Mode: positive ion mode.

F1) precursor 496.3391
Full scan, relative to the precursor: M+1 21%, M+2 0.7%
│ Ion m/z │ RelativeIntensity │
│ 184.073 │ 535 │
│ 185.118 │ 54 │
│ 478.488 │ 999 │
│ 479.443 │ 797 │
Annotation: Ion formula probably C24H51NO7P+. Much of the strong signal is not assigned to this ion. It comes off at 90.3 min. CE 35.

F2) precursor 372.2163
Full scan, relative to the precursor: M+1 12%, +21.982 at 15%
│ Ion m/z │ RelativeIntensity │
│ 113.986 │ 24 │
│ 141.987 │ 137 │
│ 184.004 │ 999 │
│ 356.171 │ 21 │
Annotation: Candidate ion formulas, none certain: C22H30NO4+ (44% of fragment height). It comes off at 90.3 min. CE 35.

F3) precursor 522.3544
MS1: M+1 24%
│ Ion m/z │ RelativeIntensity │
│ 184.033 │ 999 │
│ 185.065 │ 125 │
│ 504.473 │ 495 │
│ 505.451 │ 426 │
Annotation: Ion formula probably C26H53NO7P+. This scan alone may not settle the call. Much of the strong signal is not assigned to this ion. It comes off at 90.3 min. CE 35.

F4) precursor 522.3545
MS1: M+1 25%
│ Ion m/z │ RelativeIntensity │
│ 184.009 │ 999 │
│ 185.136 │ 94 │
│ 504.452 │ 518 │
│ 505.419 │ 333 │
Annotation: Ion formula probably C26H53NO7P+. This scan alone may not settle the call. It comes off at 90.3 min. CE 35.

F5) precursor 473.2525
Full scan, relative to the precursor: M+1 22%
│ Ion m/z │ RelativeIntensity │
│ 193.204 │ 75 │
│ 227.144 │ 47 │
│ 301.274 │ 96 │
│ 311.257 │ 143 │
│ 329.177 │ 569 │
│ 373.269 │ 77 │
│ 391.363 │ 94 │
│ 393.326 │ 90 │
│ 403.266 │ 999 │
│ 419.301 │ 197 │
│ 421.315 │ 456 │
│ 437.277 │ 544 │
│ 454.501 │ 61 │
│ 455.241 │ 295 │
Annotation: Neutral losses: H2O to 455.241, HCl to 437.277. It comes off at 90.5 min. CE 35.

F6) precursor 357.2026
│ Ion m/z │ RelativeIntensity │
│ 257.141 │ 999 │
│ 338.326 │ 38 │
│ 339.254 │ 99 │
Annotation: Ion formula probably C20H30NaO4+. Another ion of the same compound would help confirm this. Much of the strong signal is not assigned to this ion. It comes off at 90.5 min. CE 35.

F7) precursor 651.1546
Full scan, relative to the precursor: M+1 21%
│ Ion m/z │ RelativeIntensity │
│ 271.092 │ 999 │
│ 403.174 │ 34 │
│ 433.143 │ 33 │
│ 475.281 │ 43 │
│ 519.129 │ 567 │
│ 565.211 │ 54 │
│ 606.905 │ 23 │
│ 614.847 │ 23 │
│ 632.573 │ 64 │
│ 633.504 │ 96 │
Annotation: Candidate ion formulas, none certain: C21H37N2O17P2+ (56% of fragment height). It comes off at 90.5 min. CE 35.

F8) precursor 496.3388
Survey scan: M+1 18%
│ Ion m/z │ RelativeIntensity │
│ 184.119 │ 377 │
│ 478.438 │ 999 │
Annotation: Ion formula probably C24H51NO7P+. This scan alone may not settle the call. Much of the strong signal is not assigned to this ion. It comes off at 90.5 min. CE 35.

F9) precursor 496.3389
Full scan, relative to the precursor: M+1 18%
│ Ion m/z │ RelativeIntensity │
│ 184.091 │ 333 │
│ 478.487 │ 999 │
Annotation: Ion formula probably C24H51NO7P+. This scan alone may not settle the call. Much of the strong signal is not assigned to this ion. It comes off at 90.6 min. CE 35.

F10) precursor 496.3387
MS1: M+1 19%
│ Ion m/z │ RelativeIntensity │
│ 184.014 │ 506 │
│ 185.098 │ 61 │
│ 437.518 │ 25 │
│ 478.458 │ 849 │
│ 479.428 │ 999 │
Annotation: Ion formula probably C24H51NO7P+. This scan alone may not settle the call. Much of the strong signal is not assigned to this ion. It comes off at 90.6 min. CE 35.

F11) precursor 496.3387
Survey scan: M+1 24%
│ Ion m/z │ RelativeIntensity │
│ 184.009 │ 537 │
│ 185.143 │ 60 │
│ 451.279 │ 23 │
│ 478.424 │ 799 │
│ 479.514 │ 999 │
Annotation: Ion formula C24H51NO7P+; adduct and structure open. Much of the strong signal is not assigned to this ion. It comes off at 90.7 min. CE 35.

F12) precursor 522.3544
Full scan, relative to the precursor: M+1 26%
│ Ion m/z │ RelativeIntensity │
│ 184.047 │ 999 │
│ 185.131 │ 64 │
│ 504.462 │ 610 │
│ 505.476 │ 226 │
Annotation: Ion formula probably C26H53NO7P+. This scan alone may not settle the call. It comes off at 90.7 min. CE 35.

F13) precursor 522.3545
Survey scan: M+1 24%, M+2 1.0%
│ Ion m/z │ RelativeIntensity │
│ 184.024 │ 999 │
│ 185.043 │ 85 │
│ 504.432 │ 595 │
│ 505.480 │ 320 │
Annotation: Ion formula probably C26H53NO7P+. It comes off at 90.7 min. CE 35.

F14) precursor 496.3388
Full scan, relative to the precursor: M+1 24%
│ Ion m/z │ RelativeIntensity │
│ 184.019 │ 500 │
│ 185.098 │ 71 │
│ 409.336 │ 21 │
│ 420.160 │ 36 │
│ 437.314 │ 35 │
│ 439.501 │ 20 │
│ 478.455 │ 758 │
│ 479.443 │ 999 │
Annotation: Ion formula probably C24H51NO7P+. This scan alone may not settle the call. Much of the strong signal is not assigned to this ion. It comes off at 90.7 min. CE 35.

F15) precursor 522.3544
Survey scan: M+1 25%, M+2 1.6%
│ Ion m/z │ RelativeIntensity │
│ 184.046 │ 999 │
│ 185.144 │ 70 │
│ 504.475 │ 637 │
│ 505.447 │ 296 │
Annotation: Ion formula probably C26H53NO7P+. This scan alone may not settle the call. It comes off at 90.7 min. CE 35.

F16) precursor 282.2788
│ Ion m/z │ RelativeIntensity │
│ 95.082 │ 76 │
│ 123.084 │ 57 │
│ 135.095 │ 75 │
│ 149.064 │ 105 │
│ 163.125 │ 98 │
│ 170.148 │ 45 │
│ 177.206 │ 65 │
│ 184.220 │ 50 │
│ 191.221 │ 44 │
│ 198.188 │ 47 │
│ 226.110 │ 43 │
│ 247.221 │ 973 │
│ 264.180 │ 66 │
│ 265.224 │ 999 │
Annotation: Ion formula probably C18H36NO+. This scan alone may not settle the call. Much of the strong signal is not assigned to this ion. It comes off at 90.8 min. CE 35.

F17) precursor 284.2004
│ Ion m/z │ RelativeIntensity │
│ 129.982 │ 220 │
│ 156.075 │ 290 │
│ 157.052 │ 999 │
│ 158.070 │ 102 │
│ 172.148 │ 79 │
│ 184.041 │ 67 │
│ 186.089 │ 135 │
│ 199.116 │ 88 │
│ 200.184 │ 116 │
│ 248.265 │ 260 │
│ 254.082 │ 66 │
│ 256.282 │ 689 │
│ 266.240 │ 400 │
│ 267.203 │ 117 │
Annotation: Ion formula probably C19H26NO+. Much of the strong signal is not assigned to this ion. It comes off at 90.9 min. CE 35.

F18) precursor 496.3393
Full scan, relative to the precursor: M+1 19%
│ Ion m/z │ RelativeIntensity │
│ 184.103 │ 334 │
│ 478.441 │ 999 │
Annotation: Ion formula probably C24H51NO7P+. This scan alone may not settle the call. Much of the strong signal is not assigned to this ion. It comes off at 90.9 min. CE 35.

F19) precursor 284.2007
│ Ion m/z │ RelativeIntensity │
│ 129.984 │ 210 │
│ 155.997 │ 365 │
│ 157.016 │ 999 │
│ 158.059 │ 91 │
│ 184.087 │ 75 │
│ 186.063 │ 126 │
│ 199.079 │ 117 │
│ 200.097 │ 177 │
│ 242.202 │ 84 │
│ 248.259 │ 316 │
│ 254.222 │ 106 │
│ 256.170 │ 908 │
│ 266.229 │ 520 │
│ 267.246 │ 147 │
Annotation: Neutral losses: C2H4 to 256.170. It comes off at 90.9 min. CE 35.

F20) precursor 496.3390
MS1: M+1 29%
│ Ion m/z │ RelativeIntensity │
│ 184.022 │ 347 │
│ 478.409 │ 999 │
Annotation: Ion formula probably C24H51NO7P+. This scan alone may not settle the call. Much of the strong signal is not assigned to this ion. It comes off at 90.9 min. CE 35.

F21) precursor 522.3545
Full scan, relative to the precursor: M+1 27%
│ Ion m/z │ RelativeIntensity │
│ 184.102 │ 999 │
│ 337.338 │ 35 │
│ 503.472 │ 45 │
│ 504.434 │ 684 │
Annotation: Ion formula probably C26H53NO7P+. This scan alone may not settle the call. It comes off at 91.0 min. CE 35.

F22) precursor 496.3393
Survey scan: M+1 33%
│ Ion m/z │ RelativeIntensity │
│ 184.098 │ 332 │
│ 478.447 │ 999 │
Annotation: Ion formula probably C24H51NO7P+. This scan alone may not settle the call. Much of the strong signal is not assigned to this ion. It comes off at 91.0 min. CE 35.

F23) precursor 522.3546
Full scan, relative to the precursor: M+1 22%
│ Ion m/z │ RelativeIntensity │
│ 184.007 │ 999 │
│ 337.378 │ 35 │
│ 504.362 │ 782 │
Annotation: Ion formula probably C26H53NO7P+. This scan alone may not settle the call. It comes off at 91.0 min. CE 35.

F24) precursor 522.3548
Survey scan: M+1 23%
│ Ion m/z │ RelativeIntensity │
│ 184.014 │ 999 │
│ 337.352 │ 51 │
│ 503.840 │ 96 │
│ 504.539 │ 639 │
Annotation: Ion formula probably C26H53NO7P+. This scan alone may not settle the call. It comes off at 91.0 min. CE 35.

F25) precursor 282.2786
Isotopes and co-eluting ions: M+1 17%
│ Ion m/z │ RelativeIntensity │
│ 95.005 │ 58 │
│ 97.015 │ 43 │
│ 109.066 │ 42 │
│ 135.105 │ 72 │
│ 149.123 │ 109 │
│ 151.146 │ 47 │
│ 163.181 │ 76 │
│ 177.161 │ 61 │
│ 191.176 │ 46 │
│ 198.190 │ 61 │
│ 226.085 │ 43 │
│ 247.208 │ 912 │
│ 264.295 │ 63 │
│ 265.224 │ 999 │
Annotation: Ion formula probably C18H36NO+. This scan alone may not settle the call. Much of the strong signal is not assigned to this ion. It comes off at 91.2 min. CE 35.

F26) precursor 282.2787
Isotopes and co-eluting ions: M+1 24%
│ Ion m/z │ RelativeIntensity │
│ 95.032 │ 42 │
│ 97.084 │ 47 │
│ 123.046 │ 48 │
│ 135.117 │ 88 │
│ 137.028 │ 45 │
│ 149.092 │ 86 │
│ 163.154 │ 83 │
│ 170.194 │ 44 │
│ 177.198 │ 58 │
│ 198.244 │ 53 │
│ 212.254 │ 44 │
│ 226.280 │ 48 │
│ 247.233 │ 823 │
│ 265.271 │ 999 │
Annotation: Ion formula probably C18H36NO+. This scan alone may not settle the call. Much of the strong signal is not assigned to this ion. It comes off at 91.2 min. CE 35.

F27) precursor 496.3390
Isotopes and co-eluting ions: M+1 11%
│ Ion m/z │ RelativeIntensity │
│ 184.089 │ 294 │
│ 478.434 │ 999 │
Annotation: Ion formula probably C24H51NO7P+. Much of the strong signal is not assigned to this ion. It comes off at 91.4 min. CE 35.

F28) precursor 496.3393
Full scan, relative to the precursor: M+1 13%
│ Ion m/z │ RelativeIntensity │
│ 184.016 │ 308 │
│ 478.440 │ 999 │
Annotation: Ion formula probably C24H51NO7P+. Much of the strong signal is not assigned to this ion. It comes off at 91.4 min. CE 35.

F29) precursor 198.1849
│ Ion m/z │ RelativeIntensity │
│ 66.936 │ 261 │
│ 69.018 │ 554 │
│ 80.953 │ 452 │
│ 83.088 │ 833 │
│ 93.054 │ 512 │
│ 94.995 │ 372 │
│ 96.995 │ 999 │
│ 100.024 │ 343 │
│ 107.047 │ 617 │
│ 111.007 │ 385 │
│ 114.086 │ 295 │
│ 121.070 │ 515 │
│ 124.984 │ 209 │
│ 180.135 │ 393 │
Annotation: Ion formula probably C12H24NO+. Much of the strong signal is not assigned to this ion. It comes off at 91.6 min. CE 35.

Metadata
Listed for the study as a whole: Petroselinum crispum, blank sample
Acquired on: LTQ-FT (Thermo Fisher Scientific)
This injection: treatment: cultivation shelf grown; organism: Petroselinum crispum; cultivar: Paramount
Title: LC-MS analysis of parsley
